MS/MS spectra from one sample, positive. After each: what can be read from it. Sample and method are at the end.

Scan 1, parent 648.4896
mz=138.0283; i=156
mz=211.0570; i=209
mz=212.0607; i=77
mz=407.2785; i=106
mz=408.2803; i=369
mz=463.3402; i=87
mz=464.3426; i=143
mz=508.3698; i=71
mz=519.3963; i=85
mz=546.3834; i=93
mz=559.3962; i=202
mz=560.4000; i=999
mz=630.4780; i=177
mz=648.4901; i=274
Ion formula probably C37H68NaO7+. The selected precursor is its M+1 isotope peak. RT 15.9 min.

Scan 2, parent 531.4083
mz=55.0179; i=135; ann=C3H3O+
mz=57.0699; i=593; ann=C4H9+
mz=69.0697; i=48; ann=C5H9+
mz=71.0857; i=479; ann=C5H11+
mz=73.0283; i=220; ann=C3H5O2+
mz=77.0057; i=187; ann=C2H5OS+
mz=83.0845; i=36
mz=85.1007; i=105; ann=C6H13+
mz=86.9900; i=21
mz=89.0043; i=27
mz=97.1010; i=107; ann=C7H13+
mz=105.0001; i=999; ann=C3H5O2S+
mz=106.0033; i=45
mz=195.0303; i=32
[M+H]+ of C30H58O5S; probably CCCCCCCCCCCCOC(=O)CCSCCC(=O)OCCCCCCC(O)CCCCC or a near isomer. Likely class: Carboxylic acids and derivatives. RT 16.0 min.
Chance of each structure for C30H58O5S [M+H]+: Didodecyl 3,3'-sulphinylbispropionate, CCCCCCCCCCCCOC(=O)CC[S+]([O-])CCC(=O)OCCCCCCCCCCCC 0.30; CCCCCCCCCCCCOC(=O)CCSCCC(=O)OCCCCCCC(O)CCCCC 0.05; CCCCCCCCCCCCOC(=O)CCSCC(O)C(=O)OCCCCCCCCCCCC 0.04; CC(C)CCCCCCCCCOC(=O)CC[S+]([O-])CCC(=O)OCCCCCCCCCC(C)C (in silico) 0.03; CCCCCCCCCCCCOC(=O)CCSCCC(=O)OCCCCCCCCCCCCO (in silico) 0.03; something else 0.55

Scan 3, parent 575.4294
mz=57.0328; i=38; ann=C3H5O+
mz=84.0888; i=21
mz=85.1000; i=37
mz=119.0852; i=19; ann=C9H11+
mz=123.1165; i=30; ann=C9H15+
mz=153.1277; i=18; ann=C10H17O+
mz=257.2130; i=62
mz=297.1641; i=20
mz=319.1877; i=31; ann=C17H28NaO4+
mz=319.2230; i=429; ann=C18H32NaO3+
mz=375.2510; i=147; ann=C21H36NaO4+
mz=375.3465; i=21; ann=C22H47O4+
mz=489.4323; i=22
mz=575.4274; i=999; ann=C33H60NaO6+ (precursor)
Ion formula probably C33H60NaO6+. RT 15.5 min.

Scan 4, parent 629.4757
mz=71.0847; i=8
mz=85.1014; i=10
mz=109.1012; i=9
mz=132.0883; i=8
mz=197.1320; i=5
mz=243.1352; i=10
mz=291.1561; i=6
mz=291.1943; i=10
mz=313.2737; i=28; ann=C19H37O3+
mz=317.2090; i=266; ann=C18H30NaO3+
mz=373.2353; i=118; ann=C21H34NaO4+
mz=374.2372; i=20
mz=629.4755; i=999; ann=C37H66NaO6+ (precursor)
Ion formula probably C37H66NaO6+. RT 16.3 min.

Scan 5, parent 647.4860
mz=138.0286; i=147
mz=198.0488; i=51
mz=211.0577; i=107; ann=C8H12NaO5+
mz=407.2753; i=306; ann=C22H40NaO5+
mz=421.2929; i=67
mz=463.3375; i=64; ann=C26H48NaO5+
mz=507.3684; i=57; ann=C30H51O6+
mz=517.3500; i=361; ann=C29H50NaO6+
mz=531.4026; i=59; ann=C31H56NaO5+
mz=545.3804; i=276; ann=C31H54NaO6+
mz=559.3970; i=999; ann=C32H56NaO6+ (C5H12O lost)
mz=560.4001; i=93
mz=629.4764; i=129; ann=C37H66NaO6+ (H2O lost)
mz=647.4862; i=318; ann=C37H68NaO7+ (precursor)
Ion formula probably C37H68NaO7+. RT 15.9 min.

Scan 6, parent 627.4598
mz=57.0702; i=64; ann=C4H9+
mz=79.0544; i=41; ann=C6H7+
mz=201.1640; i=16; ann=C15H21+
mz=313.2704; i=49
mz=315.1567; i=17; ann=C17H24NaO4+
mz=315.1942; i=184; ann=C20H27O3+
mz=344.2307; i=52; ann=C20H33NaO3+•
mz=350.2020; i=13
mz=371.2189; i=116; ann=C21H32NaO4+
mz=538.3896; i=16
mz=559.4282; i=14
mz=567.3826; i=18
mz=583.4478; i=15
mz=627.4594; i=999; ann=C37H64NaO6+ (precursor)
Ion formula probably C37H64NaO6+. RT 15.9 min.

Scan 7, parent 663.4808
mz=138.0276; i=45
mz=351.2116; i=47
mz=407.2759; i=85; ann=C22H40NaO5+
mz=461.2878; i=43; ann=C25H42NaO6+
mz=507.3603; i=64
mz=519.3660; i=999; ann=C29H52NaO6+
mz=520.3690; i=110
mz=533.3808; i=126; ann=C30H54NaO6+
mz=537.3751; i=50; ann=C29H54NaO7+
mz=547.3542; i=44
mz=575.3810; i=45
mz=603.4178; i=47
mz=645.4729; i=79
mz=663.4814; i=429; ann=C37H68NaO8+ (precursor)
Ion formula probably C37H68NaO8+. RT 15.1 min.
Chance of each structure for C37H68O8 [M+Na]+: [3-octanoyloxy-2,2-bis(octanoyloxymethyl)propyl] octanoate, CCCCCCCC(=O)OCC(COC(=O)CCCCCCC)(COC(=O)CCCCCCC)COC(=O)CCCCCCC 0.14; CC(C)CCCCC(=O)OCC(COC(=O)CCCCC(C)C)(COC(=O)CCCCC(C)C)COC(=O)CCCCC(C)C 0.10; CCCCC(CC)C(=O)OCC(COC(=O)C(CC)CCCC)(COC(=O)C(CC)CCCC)COC(=O)C(CC)CCCC 0.09; CCCCCCCCCCCC(=O)OCC(COC(=O)CCCCCC)(COC(=O)CCCCCCC)COC(=O)CC(C)C 0.05; something else 0.62

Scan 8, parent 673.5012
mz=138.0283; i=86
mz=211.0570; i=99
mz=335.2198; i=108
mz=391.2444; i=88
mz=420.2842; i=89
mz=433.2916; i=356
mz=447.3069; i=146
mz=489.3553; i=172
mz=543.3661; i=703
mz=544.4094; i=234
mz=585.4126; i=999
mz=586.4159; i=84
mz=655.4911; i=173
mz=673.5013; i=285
Mass differences fit H2O to 655.4911. Ranked ion formulas (unconfirmed): C39H70NaO7+ 0.61. If right, neutral C39H70O7, [M+Na]+. Assuming C39H70NaO7+: fragment formulas: 655.4911 C39H68NaO6+, 585.4126 C34H58NaO6+, 543.3661 C31H52NaO6+, 447.3069 C25H44NaO5+, 433.2916 C24H42NaO5+, 391.2444 C21H36NaO5+, 335.2198 C18H32NaO4+, 211.0570 C8H12NaO5+. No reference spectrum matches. RT 16.0 min.

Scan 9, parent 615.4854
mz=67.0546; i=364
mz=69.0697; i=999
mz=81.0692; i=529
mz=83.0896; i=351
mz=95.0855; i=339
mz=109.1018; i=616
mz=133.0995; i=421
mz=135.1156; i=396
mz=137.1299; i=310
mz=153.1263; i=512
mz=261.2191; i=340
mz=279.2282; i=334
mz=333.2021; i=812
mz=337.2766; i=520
Fragments with one fitting formula: 95.0855 C7H11+, 81.0692 C6H9+, 69.0697 C5H9+, 67.0546 C5H7+. No confident formula. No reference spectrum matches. RT 15.1 min.

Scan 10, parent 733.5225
mz=57.0698; i=13
mz=317.2092; i=19; ann=C18H30NaO3+
mz=335.2231; i=29
mz=339.2883; i=14
mz=391.2378; i=12
mz=395.2406; i=38; ann=C20H36NaO6+
mz=451.2656; i=40; ann=C23H40NaO7+
mz=533.3807; i=60; ann=C30H54NaO6+
mz=547.3971; i=28
mz=573.4111; i=94; ann=C33H58NaO6+
mz=603.4747; i=12
mz=673.5016; i=410; ann=C39H70NaO7+ (C2H4O2 lost)
mz=674.5021; i=59
mz=733.5221; i=999; ann=C41H74NaO9+ (precursor)
Ion formula probably C41H74NaO9+. RT 15.2 min.

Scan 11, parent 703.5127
mz=123.1151; i=16
mz=296.1548; i=15
mz=321.2413; i=64; ann=C20H33O3+
mz=333.1292; i=20
mz=377.2649; i=14
mz=405.2958; i=17
mz=433.3631; i=19
mz=533.3778; i=17
mz=601.4069; i=33
mz=643.4447; i=19
mz=657.5069; i=999; ann=C39H70NaO6+ (CH2O2 lost)
mz=658.5072; i=77
mz=659.5193; i=66; ann=C39H72NaO6+ (CO2 lost)
mz=674.5493; i=14
Ion formula probably C40H72NaO8+. RT 15.5 min.

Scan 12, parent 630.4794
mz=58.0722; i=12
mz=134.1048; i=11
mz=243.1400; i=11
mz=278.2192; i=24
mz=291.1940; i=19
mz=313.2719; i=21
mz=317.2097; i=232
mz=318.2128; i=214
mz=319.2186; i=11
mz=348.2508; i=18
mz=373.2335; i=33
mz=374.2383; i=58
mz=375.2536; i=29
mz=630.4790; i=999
Composition C37H66NaO6+; not identified further. The selected precursor is its M+1 isotope peak. RT 16.3 min.

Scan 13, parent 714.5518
mz=56.0496; i=38
mz=69.0695; i=37
mz=83.0854; i=29
mz=119.0837; i=29
mz=133.1001; i=44; ann=C10H13+
mz=245.2266; i=65; ann=C18H29+
mz=250.2528; i=115; ann=C17H32N+
mz=262.2528; i=999; ann=C18H32N+
mz=263.2565; i=46
mz=272.2586; i=76; ann=C16H34NO2+
mz=280.2639; i=127; ann=C18H34NO+
mz=516.4785; i=105; ann=C34H62NO2+
mz=534.4879; i=46; ann=C34H64NO3+
mz=655.4901; i=212
Tentatively the lipid HexCer 34:2;O3 (C40H75NO9, [M+H]+). RT 15.3 min.

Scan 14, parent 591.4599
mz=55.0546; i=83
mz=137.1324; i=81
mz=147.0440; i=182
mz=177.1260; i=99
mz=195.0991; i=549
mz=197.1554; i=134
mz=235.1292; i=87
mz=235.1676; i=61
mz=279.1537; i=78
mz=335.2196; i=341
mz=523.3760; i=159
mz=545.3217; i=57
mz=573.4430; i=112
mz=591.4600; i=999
Fragments with one fitting formula: 137.1324 C10H17+, 55.0546 C4H7+. No confident formula. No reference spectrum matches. RT 15.1 min.

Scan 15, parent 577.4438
mz=57.0696; i=32; ann=C4H9+
mz=83.0854; i=15; ann=C6H11+
mz=109.1019; i=49; ann=C8H13+
mz=130.9891; i=26
mz=257.2096; i=71
mz=265.1768; i=20; ann=C14H26NaO3+
mz=279.1943; i=21; ann=C17H27O3+
mz=293.1359; i=30; ann=C14H22NaO5+
mz=321.2389; i=173; ann=C18H34NaO3+
mz=322.2441; i=35
mz=337.2761; i=21
mz=377.2659; i=104; ann=C21H38NaO4+
mz=559.4259; i=20
mz=577.4433; i=999; ann=C33H62NaO6+ (precursor)
Ion formula probably C33H62NaO6+. RT 15.4 min.

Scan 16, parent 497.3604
mz=67.9914; i=71
mz=133.1008; i=209; ann=C10H13+
mz=155.1482; i=74
mz=215.1033; i=999; ann=C12H16NaO2+
mz=247.1772; i=279
mz=306.2045; i=17
mz=314.1733; i=82
mz=393.8048; i=50
mz=456.3874; i=142
mz=497.3616; i=955; ann=C30H50NaO4+ (precursor)
Ion formula probably C30H50NaO4+. RT 15.5 min.

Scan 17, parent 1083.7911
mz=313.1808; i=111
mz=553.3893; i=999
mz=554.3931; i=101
Composition C60H116NaO10S2+; not identified further. This ion alone may not settle the call. Much of the strong signal is not assigned to this ion. RT 16.0 min.

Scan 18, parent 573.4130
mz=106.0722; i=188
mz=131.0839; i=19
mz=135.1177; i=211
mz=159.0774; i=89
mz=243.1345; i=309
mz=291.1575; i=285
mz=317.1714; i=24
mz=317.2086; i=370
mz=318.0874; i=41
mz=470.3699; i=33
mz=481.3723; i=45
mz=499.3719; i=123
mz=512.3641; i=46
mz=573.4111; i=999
Ion formula probably C33H58NaO6+. RT 15.1 min.

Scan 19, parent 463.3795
mz=69.0683; i=538
mz=85.1025; i=249
mz=95.0856; i=413; ann=C7H11+
mz=102.0623; i=138
mz=109.1005; i=146; ann=C8H13+
mz=127.0526; i=194
mz=137.0597; i=546; ann=C8H9O2+
mz=139.0744; i=230; ann=C8H11O2+
mz=151.0746; i=154; ann=C9H11O2+
mz=171.1147; i=165
mz=175.0752; i=176; ann=C11H11O2+
mz=177.0911; i=999; ann=C11H13O2+
mz=221.1146; i=117
mz=445.3707; i=389
Ion formula probably C29H51O4+. RT 15.8 min.
Chance of each structure for C29H50O4 [M+H]+: Alpha-Tocospiro A, CC(=O)C1(O)C(C)=C(C)C(=O)C12CCC(C)(CCCC(C)CCCC(C)CCCC(C)C)O2 0.15; CC(=O)C12OC(C)(CCCC(C)CCCC(C)CCCC(C)C)CCC1(O)C(=O)C(C)=C2C 0.08; something else 0.77

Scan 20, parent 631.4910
mz=69.0701; i=7; ann=C5H9+
mz=95.0831; i=5
mz=105.0701; i=6
mz=109.1011; i=5
mz=301.2156; i=14; ann=C20H29O2+
mz=313.2729; i=39; ann=C19H37O3+
mz=317.2095; i=6
mz=319.2243; i=150; ann=C18H32NaO3+
mz=335.2564; i=15
mz=375.2506; i=71; ann=C21H36NaO4+
mz=519.3619; i=10
mz=519.4034; i=7; ann=C32H55O5+
mz=631.4911; i=999; ann=C37H68NaO6+ (precursor)
Ion C37H68NaO6+, likely [M+Na]+ of C37H68O6; structure open. Likely class: Glycerolipids. RT 16.1 min.

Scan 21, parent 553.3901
mz=82.0732; i=147
mz=263.1977; i=120; ann=C15H28NaO2+
mz=312.1721; i=89
mz=313.1810; i=999; ann=C15H30NaO3S+
mz=314.0623; i=28
mz=397.3120; i=32
mz=545.8079; i=82
[M+Na]+ of C30H58O5S; probably CCCCCCCCCCCCOC(=O)CCSCCC(=O)OCCCCCCC(O)CCCCC or a near isomer. Likely class: Carboxylic acids and derivatives. This ion alone may not settle the call. RT 16.1 min.

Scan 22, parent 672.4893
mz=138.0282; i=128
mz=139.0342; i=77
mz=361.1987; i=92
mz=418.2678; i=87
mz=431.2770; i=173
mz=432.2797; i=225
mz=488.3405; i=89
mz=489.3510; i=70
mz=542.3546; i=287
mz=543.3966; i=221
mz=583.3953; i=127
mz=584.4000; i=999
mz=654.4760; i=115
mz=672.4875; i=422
Ion formula probably C39H68NaO7+. The selected precursor is its M+1 isotope peak. RT 15.6 min.

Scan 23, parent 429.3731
mz=57.0691; i=999; ann=C4H9+
mz=83.0846; i=565; ann=C6H11+
mz=93.0699; i=283; ann=C7H9+
mz=95.0853; i=983; ann=C7H11+
mz=107.0844; i=292; ann=C8H11+
mz=119.0860; i=216; ann=C9H11+
mz=121.1014; i=226; ann=C9H13+
mz=145.1010; i=353; ann=C11H13+
mz=147.1159; i=418; ann=C11H15+
mz=159.1179; i=322
mz=163.1472; i=212; ann=C12H19+
mz=172.1206; i=258
mz=213.1626; i=325; ann=C16H21+
mz=393.3490; i=219
Ion C29H49O2+, likely [M+H]+ of C29H48O2; structure open. RT 15.1 min.
Chance of each structure for C29H48O2 [M+H]+: Stigmastane-3,6-dione, CCC(CCC(C)C1CCC2C3CC(=O)C4CC(=O)CCC4(C)C3CCC12C)C(C)C 0.12; CCC(CCC(C)C1CCC2C3C(=O)C=C4CC(O)CCC4(C)C3CCC12C)C(C)C 0.05; CCC(CCC(C)C1CCC2C3C(C=O)=C4CC(O)CCC4(C)C3CCC12C)C(C)C 0.05; something else 0.78

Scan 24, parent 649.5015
mz=68.0575; i=20
mz=85.1004; i=17; ann=C6H13+
mz=107.0868; i=19
mz=313.2728; i=17; ann=C19H37O3+
mz=334.2037; i=17
mz=337.2350; i=126; ann=C18H34NaO4+
mz=363.2149; i=17; ann=C19H32NaO5+
mz=393.2604; i=78; ann=C21H38NaO5+
mz=493.3490; i=48; ann=C27H50NaO6+
mz=519.3610; i=27
mz=521.3815; i=143; ann=C29H54NaO6+
mz=547.3895; i=25
mz=561.4033; i=39
mz=649.5010; i=999; ann=C37H70NaO7+ (precursor)
Ion formula probably C37H70NaO7+. RT 15.9 min.

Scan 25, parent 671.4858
mz=79.0152; i=75; ann=C3H4NaO+
mz=247.1293; i=77; ann=C13H20NaO3+
mz=335.2197; i=74; ann=C18H32NaO4+
mz=418.2681; i=154; ann=C23H39NaO5+•
mz=431.2762; i=361; ann=C24H40NaO5+
mz=445.2919; i=91; ann=C25H42NaO5+
mz=487.3389; i=235; ann=C28H48NaO5+
mz=488.3441; i=82
mz=541.3503; i=375; ann=C31H50NaO6+
mz=542.3930; i=219; ann=C32H55NaO5+•
mz=583.3970; i=999; ann=C34H56NaO6+ (C5H12O lost)
mz=584.4001; i=101
mz=653.4752; i=146; ann=C39H66NaO6+ (H2O lost)
mz=671.4848; i=437; ann=C39H68NaO7+ (precursor)
Ion C39H68NaO7+, likely [M+Na]+ of C39H68O7; structure open. RT 15.6 min.

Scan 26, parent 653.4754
mz=67.0552; i=17
mz=123.0422; i=19; ann=C5H8NaO2+
mz=145.1003; i=10; ann=C11H13+
mz=147.0626; i=16
mz=317.1724; i=108; ann=C17H26NaO4+
mz=318.1743; i=12
mz=319.2255; i=55; ann=C20H31O3+
mz=320.2240; i=11
mz=336.2617; i=19
mz=373.1972; i=57; ann=C20H30NaO5+
mz=375.2511; i=50
mz=397.2338; i=13; ann=C23H34NaO4+
mz=593.4021; i=10
mz=653.4744; i=999; ann=C39H66NaO6+ (precursor)
Ion formula probably C39H66NaO6+. RT 15.3 min.

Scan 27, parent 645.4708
mz=138.0282; i=112
mz=209.1162; i=118; ann=C12H17O3+
mz=263.1581; i=105
mz=332.2342; i=80
mz=333.2021; i=113; ann=C18H30NaO4+
mz=392.2537; i=114
mz=405.2611; i=387; ann=C22H38NaO5+
mz=461.3232; i=209; ann=C26H46NaO5+
mz=516.3732; i=219
mz=543.3645; i=711; ann=C31H52NaO6+
mz=544.3693; i=98
mz=557.3812; i=999; ann=C32H54NaO6+ (C5H12O lost)
mz=627.4617; i=129
mz=645.4694; i=653; ann=C37H66NaO7+ (precursor)
Ion formula probably C37H66NaO7+. RT 15.5 min.
Chance of each structure for C37H66O7 [M+Na]+: Bullatacin, CCCCCCCCCCC(O)C1CCC(C2CCC(C(O)CCCCCCCCCCC(O)CC3=CC(C)OC3=O)O2)O1 0.24; Squamocin, CCCCCCC(O)CCCC(O)C1CCC(C2CCC(C(O)CCCCCCCCCCCCC3=CC(C)OC3=O)O2)O1 0.05; Bullatacinone, CCCCCCCCCCC(O)C1CCC(C2CCC(C(O)CCCCCCCCCCC3CC(CC(C)=O)C(=O)O3)O2)O1 0.05; something else 0.66

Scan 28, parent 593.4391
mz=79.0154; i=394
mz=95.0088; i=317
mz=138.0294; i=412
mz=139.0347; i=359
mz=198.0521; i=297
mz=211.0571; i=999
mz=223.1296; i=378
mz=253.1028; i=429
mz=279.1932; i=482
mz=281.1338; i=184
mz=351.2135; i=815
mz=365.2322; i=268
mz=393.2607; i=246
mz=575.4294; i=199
Mass differences fit H2O to 575.4294. Fragments with one fitting formula: 138.0294 C5H4N3O2+. No confident formula. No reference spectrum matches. RT 15.2 min.

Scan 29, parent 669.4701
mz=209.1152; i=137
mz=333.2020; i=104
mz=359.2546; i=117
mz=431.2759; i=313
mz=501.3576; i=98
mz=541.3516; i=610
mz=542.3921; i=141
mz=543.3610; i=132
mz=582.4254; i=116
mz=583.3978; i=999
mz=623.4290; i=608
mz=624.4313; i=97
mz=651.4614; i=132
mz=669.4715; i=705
Mass differences fit C2H6O to 623.4290. No confident formula. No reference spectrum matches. RT 15.3 min.

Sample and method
Source: Austrobuxus carunculatus
Preparation in this study: Fruit extracted with ethyl acetate; Agilent 6540 Q-TOF LC-MS/MS, DDA, positive ionisation.
Run details: extract: ethyl acetate; method: Agilent 6540 Q-TOF, DDA, positive mode; material: fruit
Data set: Austrobuxus carunculatus submission
